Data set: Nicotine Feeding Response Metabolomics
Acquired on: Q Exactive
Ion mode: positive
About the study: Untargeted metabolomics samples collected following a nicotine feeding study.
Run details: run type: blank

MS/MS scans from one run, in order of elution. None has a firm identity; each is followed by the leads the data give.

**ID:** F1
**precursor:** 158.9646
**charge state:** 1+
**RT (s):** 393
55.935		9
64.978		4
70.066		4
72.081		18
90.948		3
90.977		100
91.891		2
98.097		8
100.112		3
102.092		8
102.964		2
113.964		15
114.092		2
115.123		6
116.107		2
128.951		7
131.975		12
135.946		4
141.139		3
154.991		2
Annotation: Likely inorganic or metal-containing ion. This scan alone may not settle the call. (p = 0.78)

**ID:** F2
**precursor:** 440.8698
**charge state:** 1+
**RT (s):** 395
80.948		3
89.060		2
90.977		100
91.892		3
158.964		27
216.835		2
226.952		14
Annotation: Likely inorganic or metal-containing ion. (p = 0.80)

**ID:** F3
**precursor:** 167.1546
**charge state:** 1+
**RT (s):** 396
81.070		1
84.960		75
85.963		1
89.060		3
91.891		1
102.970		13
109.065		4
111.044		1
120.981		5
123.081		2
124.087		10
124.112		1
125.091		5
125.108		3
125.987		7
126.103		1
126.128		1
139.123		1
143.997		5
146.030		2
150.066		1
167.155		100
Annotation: Best ion formula, uncertain: C10H19N2+. This spectrum alone may not be enough to confirm it.

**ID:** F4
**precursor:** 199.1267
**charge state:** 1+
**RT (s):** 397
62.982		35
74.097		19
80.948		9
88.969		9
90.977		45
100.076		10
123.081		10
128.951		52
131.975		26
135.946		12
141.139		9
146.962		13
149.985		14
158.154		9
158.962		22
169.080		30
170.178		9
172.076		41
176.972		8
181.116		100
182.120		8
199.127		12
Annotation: Mass differences fit H2O to 181.116. Fragments with one fitting formula: 141.139 C8H17N2+, 74.097 C4H12N+.

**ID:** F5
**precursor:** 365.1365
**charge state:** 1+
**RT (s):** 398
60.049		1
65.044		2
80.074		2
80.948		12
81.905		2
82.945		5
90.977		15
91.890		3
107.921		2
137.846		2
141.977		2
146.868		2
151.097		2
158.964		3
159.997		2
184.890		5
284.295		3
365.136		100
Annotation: The ion is C20H22NaO5+. This ion alone may not settle the call.

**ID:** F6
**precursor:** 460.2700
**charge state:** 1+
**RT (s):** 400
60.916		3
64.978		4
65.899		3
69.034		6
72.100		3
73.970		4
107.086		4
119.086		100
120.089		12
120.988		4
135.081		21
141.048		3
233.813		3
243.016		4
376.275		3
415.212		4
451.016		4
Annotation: Fragments with one fitting formula: 119.086 C9H11+. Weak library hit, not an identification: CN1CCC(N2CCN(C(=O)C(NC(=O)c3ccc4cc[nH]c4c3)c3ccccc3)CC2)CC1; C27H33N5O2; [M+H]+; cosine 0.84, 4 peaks.

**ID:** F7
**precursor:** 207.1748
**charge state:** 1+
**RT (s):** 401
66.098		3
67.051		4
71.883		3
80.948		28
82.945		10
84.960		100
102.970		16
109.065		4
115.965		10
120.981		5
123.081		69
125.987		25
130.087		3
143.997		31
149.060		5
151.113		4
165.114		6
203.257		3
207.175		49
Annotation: The ion is C14H23O+. This scan alone may not settle the call. Much of the strong signal is not assigned to this ion.

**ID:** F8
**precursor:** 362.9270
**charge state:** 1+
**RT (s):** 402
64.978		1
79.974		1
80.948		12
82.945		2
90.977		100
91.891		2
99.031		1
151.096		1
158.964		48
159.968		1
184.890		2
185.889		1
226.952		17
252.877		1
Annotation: Probably not a sample metabolite as such: salt cluster ion, C5H5O10Na6+. (p = 0.94)
